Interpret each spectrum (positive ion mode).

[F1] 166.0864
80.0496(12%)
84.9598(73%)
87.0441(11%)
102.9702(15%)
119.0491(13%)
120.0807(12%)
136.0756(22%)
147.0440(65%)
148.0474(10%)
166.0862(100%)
Ion C9H12NO2+, likely [M+H]+ of C9H11NO2; structure open. It comes off at 1.9 min.

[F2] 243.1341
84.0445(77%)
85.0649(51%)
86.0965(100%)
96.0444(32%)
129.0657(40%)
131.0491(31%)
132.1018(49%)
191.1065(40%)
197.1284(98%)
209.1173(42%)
Tentative composition C11H19N2O4+. Estimated probability 0.88. It comes off at 1.9 min.

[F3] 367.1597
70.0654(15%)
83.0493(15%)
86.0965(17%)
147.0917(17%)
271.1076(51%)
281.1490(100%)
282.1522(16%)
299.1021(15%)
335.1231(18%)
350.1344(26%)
Tentative composition C16H23N4O6+. A better scan would help confirm this. Estimated probability 0.70. It comes off at 1.9 min.

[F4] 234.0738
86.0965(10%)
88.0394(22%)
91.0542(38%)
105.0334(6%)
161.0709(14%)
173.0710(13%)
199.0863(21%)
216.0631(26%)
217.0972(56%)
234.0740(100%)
The ion is C10H13NNaO4+. Another ion of the same compound would help confirm this. It comes off at 1.9 min.

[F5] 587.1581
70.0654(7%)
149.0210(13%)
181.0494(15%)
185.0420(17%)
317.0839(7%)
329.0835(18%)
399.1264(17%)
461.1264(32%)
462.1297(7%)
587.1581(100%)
Low-mass fragments fit 70.0654 C4H8N+. Commonly read as 70.0654 (proline immonium), though other structures fit. It comes off at 1.9 min.

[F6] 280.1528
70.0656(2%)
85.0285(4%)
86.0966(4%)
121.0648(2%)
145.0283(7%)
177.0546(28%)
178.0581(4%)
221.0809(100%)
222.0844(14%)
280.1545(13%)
[M]+ of C15H22NO4, probably Feruloylcholine, COc1cc(C=CC(=O)OCC[N+](C)(C)C)ccc1O. Likely class: Cinnamic acids and derivatives. Estimated probability 0.74. It comes off at 1.9 min.
Possible structures for C15H22NO4 [M]+ (probability): Feruloylcholine, COc1cc(C=CC(=O)OCC[N+](C)(C)C)ccc1O: 0.74; COc1ccc(C=CC(=O)OCC[N+](C)(C)C)cc1O: 0.05; none of these: 0.21

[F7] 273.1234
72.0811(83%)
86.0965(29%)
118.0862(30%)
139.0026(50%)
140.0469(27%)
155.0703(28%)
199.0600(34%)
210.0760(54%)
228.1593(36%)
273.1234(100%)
Ion C15H17N2O3+, likely [M+H]+ of C15H16N2O3; structure open. A better scan would help confirm this. Estimated probability 0.88. It comes off at 1.9 min.

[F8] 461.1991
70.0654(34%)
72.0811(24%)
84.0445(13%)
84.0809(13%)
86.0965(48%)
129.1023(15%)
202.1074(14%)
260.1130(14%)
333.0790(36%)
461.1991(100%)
Low-mass fragments fit 86.0965 C5H12N+, 84.0809 C5H10N+, 84.0445 C4H6NO+, 72.0811 C4H10N+, 70.0654 C4H8N+. Commonly read as 86.0965 (leucine or isoleucine immonium), 84.0809 (lysine or pipecolate immonium), 84.0445 (glutamate or glutamine fragment), though other structures fit. It comes off at 1.9 min.

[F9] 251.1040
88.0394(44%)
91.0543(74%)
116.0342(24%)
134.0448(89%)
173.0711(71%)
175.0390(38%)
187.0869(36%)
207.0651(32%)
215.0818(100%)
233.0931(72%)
Ion C12H15N2O4+, likely [M+H]+ of C12H14N2O4; structure open. Estimated probability 0.73. It comes off at 1.9 min.

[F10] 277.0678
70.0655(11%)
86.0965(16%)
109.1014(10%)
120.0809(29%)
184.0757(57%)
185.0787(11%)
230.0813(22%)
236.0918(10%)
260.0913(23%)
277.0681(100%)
Low-mass fragments fit 109.1014 C8H13+, 86.0965 C5H12N+, 70.0655 C4H8N+. Commonly read as 70.0655 (proline immonium), though other structures fit. It comes off at 1.9 min.

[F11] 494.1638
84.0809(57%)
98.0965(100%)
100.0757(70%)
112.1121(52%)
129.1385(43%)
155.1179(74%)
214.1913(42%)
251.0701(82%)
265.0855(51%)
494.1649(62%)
Low-mass fragments fit 129.1385 C7H17N2+, 112.1121 C7H14N+, 98.0965 C6H12N+, 84.0809 C5H10N+. Commonly read as 84.0809 (lysine or pipecolate immonium), though other structures fit. It comes off at 1.9 min.

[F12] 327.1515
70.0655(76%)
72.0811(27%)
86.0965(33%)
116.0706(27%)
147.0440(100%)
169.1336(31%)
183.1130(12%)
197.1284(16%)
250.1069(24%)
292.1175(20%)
Low-mass fragments fit 116.0706 C5H10NO2+, 86.0965 C5H12N+, 72.0811 C4H10N+, 70.0655 C4H8N+. Commonly read as 86.0965 (leucine or isoleucine immonium), 70.0655 (proline immonium), though other structures fit. It comes off at 2.0 min.

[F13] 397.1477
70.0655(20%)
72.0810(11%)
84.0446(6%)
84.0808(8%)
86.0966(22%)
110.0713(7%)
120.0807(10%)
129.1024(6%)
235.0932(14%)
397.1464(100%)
Low-mass fragments fit 120.0807 C8H10N+, 86.0966 C5H12N+, 84.0808 C5H10N+, 72.0810 C4H10N+, 70.0655 C4H8N+. Commonly read as 120.0807 (phenylalanine immonium), 86.0966 (leucine or isoleucine immonium), 84.0808 (lysine or pipecolate immonium), though other structures fit. It comes off at 2.0 min.

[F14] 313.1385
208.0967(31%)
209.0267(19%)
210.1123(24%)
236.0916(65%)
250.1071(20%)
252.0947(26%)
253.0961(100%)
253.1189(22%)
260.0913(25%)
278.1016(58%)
Tentative composition C14H21N2O6+. A better scan would help confirm this. Estimated probability 0.73. It comes off at 2.0 min.

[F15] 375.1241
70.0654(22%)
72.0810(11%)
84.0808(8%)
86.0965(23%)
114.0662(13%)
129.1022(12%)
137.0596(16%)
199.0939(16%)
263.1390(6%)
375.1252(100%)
Low-mass fragments fit 86.0965 C5H12N+, 84.0808 C5H10N+, 72.0810 C4H10N+, 70.0654 C4H8N+. Commonly read as 86.0965 (leucine or isoleucine immonium), 84.0808 (lysine or pipecolate immonium), 70.0654 (proline immonium), though other structures fit. It comes off at 2.0 min.

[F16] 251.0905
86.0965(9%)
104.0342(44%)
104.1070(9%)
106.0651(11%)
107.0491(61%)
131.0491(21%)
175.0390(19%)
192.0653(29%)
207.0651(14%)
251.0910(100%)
Low-mass fragments fit 106.0651 C7H8N+, 104.1070 C5H14NO+, 104.0342 C3H6NO3+, 86.0965 C5H12N+. Commonly read as 86.0965 (leucine or isoleucine immonium), though other structures fit. It comes off at 2.0 min.

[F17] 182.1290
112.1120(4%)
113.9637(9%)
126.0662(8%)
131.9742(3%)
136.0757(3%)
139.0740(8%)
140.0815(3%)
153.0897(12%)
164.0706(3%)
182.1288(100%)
Ion C9H16N3O+, likely [M+H]+ of C9H15N3O; structure open. A better scan would help confirm this. Estimated probability 0.84. It comes off at 2.0 min.

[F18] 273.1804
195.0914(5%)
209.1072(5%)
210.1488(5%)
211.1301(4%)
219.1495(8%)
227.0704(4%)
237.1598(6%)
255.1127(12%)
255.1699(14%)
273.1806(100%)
Tentative composition C13H25N2O4+. A better scan would help confirm this. Estimated probability 0.76. It comes off at 2.0 min.

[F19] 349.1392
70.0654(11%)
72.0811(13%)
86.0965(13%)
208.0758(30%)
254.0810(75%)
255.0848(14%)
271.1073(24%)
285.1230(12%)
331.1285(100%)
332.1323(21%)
Ranked ion formulas (unconfirmed): C17H21N2O6+ (91% of fragment height). If right, neutral C17H20N2O6, [M+H]+. Losses from the precursor: H2O to 331.1285, CH2O2 + H2O to 285.1230. Low-mass fragments fit 86.0965 C5H12N+, 72.0811 C4H10N+, 70.0654 C4H8N+. It comes off at 2.0 min.

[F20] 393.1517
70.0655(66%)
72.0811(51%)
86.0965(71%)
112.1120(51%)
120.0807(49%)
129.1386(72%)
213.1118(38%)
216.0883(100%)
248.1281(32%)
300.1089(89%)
[M+H]+ of C16H20N6O6; best candidate, uncertain: COC(=O)NC(C(=O)OC)C(O)Cc1c(C)nc2n(C)c3nc[nH]c3c(=O)n12. Likely class: Carboxylic acids and derivatives. A better scan would help confirm this. Estimated probability 0.57. It comes off at 2.0 min.
Possible structures for C16H20N6O6 [M+H]+ (probability): COC(=O)NC(C(=O)OC)C(O)Cc1c(C)nc2n(C)c3nc[nH]c3c(=O)n12: 0.57; none of these: 0.43

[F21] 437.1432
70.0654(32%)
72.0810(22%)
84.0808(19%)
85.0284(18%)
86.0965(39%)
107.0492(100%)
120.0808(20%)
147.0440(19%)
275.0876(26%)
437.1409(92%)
Ranked ion formulas (unconfirmed): C15H26N4O9P+ (100% of fragment height). Low-mass fragments fit 120.0808 C8H10N+, 86.0965 C5H12N+, 84.0808 C5H10N+, 72.0810 C4H10N+, 70.0654 C4H8N+. Commonly read as 120.0808 (phenylalanine immonium), 86.0965 (leucine or isoleucine immonium), 84.0808 (lysine or pipecolate immonium), though other structures fit. It comes off at 2.0 min.

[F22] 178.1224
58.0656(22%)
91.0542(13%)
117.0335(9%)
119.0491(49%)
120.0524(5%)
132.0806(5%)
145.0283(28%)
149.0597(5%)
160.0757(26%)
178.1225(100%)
Ion C11H16NO+, likely [M]+ of C11H16NO; structure open. Estimated probability 0.73. It comes off at 2.0 min.
Possible structures for C11H16NO [M]+ (probability): (2-formylphenyl)methyl-trimethylazanium, C[N+](C)(C)Cc1ccccc1C=O: 0.15; (3-formylphenyl)methyl-trimethylazanium, C[N+](C)(C)Cc1cccc(C=O)c1: 0.05; trimethyl(phenacyl)azanium, C[N+](C)(C)CC(=O)c1ccccc1: 0.03; none of these: 0.77

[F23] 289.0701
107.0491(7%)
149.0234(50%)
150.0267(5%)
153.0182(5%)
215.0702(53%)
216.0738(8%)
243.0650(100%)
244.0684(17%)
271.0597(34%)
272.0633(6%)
[M+H]+ of C15H12O6; best candidate, uncertain: Dihydrokaempferol, O=C1c2c(O)cc(O)cc2OC(c2ccc(O)cc2)C1O. Likely class: Flavonoids. Estimated probability 0.59. It comes off at 2.1 min.
Possible structures for C15H12O6 [M+H]+ (probability): Dihydrokaempferol, O=C1c2c(O)cc(O)cc2OC(c2ccc(O)cc2)C1O: 0.59; none of these: 0.41

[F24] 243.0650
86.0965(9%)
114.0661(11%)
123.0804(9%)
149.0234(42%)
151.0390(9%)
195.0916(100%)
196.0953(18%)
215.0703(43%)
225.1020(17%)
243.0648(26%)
The ion is C14H11O4+. It comes off at 2.1 min.

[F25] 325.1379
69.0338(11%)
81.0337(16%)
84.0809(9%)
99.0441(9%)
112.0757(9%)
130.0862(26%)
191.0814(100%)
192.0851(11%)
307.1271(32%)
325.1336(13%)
[M+H]+ of C15H20N2O6; best candidate, uncertain: Quinoxalinedione + 2Methyl +, Cc1cc2[nH]c(=O)c(=O)n(CC(O)C(O)C(O)CO)c2cc1C. Estimated probability 0.53. It comes off at 2.1 min.
Possible structures for C15H20N2O6 [M+H]+ (probability): Quinoxalinedione + 2Methyl +, Cc1cc2[nH]c(=O)c(=O)n(CC(O)C(O)C(O)CO)c2cc1C: 0.53; none of these: 0.47

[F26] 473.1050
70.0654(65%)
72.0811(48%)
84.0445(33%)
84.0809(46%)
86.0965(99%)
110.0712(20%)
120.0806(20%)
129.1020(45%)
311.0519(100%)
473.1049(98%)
Losses from the precursor: C6H10O5 to 311.0519. Low-mass fragments fit 86.0965 C5H12N+, 84.0809 C5H10N+, 84.0445 C4H6NO+, 72.0811 C4H10N+, 70.0654 C4H8N+. Commonly read as 86.0965 (leucine or isoleucine immonium), 84.0809 (lysine or pipecolate immonium), 84.0445 (glutamate or glutamine fragment), though other structures fit. It comes off at 2.1 min.

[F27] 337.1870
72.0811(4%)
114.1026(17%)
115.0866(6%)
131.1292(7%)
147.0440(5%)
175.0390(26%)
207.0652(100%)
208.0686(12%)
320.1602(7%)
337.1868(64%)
[M+H]+ of C16H24N4O4; probably Sinapoylagmatine, COc1cc(C=CC(=O)NCCCCN=C(N)N)cc(OC)c1O or a near isomer. Likely class: Cinnamic acids and derivatives. Estimated probability 0.90. It comes off at 2.1 min.
Possible structures for C16H24N4O4 [M+H]+ (probability): Sinapoylagmatine, COc1cc(C=CC(=O)NCCCCN=C(N)N)cc(OC)c1O: 0.33; none of these: 0.67

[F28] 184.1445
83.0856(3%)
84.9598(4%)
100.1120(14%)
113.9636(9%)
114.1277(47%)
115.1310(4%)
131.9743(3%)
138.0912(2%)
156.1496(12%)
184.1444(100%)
Tentative composition C9H18N3O+. Estimated probability 0.53. It comes off at 2.1 min.
Possible structures for C9H17N3O [M+H]+ (probability): CCCCCC1C(=O)N=C(N)N1C (in silico): 0.12; none of these: 0.88

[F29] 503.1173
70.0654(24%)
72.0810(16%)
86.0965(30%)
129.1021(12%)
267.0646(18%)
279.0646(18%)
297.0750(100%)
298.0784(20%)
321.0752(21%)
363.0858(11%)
Ranked ion formulas (unconfirmed): C16H27N2O14S+ (96% of fragment height); C18H24N4O11P+ (100% of fragment height). Low-mass fragments fit 86.0965 C5H12N+, 72.0810 C4H10N+, 70.0654 C4H8N+. Commonly read as 86.0965 (leucine or isoleucine immonium), 70.0654 (proline immonium), though other structures fit. It comes off at 2.1 min.

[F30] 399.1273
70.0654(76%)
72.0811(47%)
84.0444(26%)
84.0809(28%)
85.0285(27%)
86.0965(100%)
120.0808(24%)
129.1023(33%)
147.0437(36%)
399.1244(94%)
Low-mass fragments fit 86.0965 C5H12N+, 85.0285 C4H5O2+, 84.0809 C5H10N+, 72.0811 C4H10N+, 70.0654 C4H8N+. Commonly read as 86.0965 (leucine or isoleucine immonium), 84.0809 (lysine or pipecolate immonium), 70.0654 (proline immonium), though other structures fit. It comes off at 2.1 min.

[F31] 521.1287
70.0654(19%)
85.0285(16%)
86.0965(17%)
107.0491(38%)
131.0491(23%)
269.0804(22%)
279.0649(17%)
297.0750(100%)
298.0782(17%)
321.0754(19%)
Low-mass fragments fit 86.0965 C5H12N+, 85.0285 C4H5O2+, 70.0654 C4H8N+. Commonly read as 86.0965 (leucine or isoleucine immonium), 70.0654 (proline immonium), though other structures fit. It comes off at 2.1 min.

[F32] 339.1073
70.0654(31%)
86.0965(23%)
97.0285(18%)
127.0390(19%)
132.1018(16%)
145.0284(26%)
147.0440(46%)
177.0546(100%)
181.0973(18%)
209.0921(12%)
Losses from the precursor: C6H10O5 to 177.0546. Low-mass fragments fit 86.0965 C5H12N+, 70.0654 C4H8N+. Commonly read as 86.0965 (leucine or isoleucine immonium), 70.0654 (proline immonium), though other structures fit. It comes off at 2.1 min.

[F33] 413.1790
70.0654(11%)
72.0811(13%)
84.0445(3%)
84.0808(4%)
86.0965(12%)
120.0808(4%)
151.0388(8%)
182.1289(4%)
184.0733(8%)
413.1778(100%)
Low-mass fragments fit 120.0808 C8H10N+, 86.0965 C5H12N+, 84.0808 C5H10N+, 72.0811 C4H10N+, 70.0654 C4H8N+. Commonly read as 120.0808 (phenylalanine immonium), 84.0808 (lysine or pipecolate immonium), 70.0654 (proline immonium), though other structures fit. It comes off at 2.1 min.

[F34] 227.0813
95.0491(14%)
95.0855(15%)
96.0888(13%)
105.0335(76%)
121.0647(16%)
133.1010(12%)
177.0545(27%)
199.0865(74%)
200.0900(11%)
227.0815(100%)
Ion C13H11N2O2+, likely [M+H]+ of C13H10N2O2; structure open. It comes off at 2.1 min.

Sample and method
Species: Mus musculus
Acquired on: Q Exactive
Preparation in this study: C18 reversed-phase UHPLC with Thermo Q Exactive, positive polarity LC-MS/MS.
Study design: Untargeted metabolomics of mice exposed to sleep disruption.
Treatment: sleep disruption (group not specified)
Strain: C57BL/6N
Method: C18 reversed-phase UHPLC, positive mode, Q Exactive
Dataset: ONR MouseStudy
